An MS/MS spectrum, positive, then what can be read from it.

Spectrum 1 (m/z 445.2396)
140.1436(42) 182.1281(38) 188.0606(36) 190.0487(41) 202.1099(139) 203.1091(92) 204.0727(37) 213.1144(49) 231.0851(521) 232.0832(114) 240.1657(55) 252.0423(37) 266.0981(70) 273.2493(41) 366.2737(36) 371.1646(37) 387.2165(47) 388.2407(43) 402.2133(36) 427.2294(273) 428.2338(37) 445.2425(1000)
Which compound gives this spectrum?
Neutral losses: H2O to 427.2294. Fragments with one fitting formula: 140.1436 C9H18N+. RT 3.9 min.

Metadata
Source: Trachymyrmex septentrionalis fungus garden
Instrument: maXis
Study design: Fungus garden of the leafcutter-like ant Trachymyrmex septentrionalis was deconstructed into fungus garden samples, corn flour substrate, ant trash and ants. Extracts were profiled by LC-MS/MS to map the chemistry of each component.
Run details: method: C18 reversed phase, ESI positive, maXis Q-TOF; material: fungus garden; extract: dichloromethane:methanol 2:1
Title: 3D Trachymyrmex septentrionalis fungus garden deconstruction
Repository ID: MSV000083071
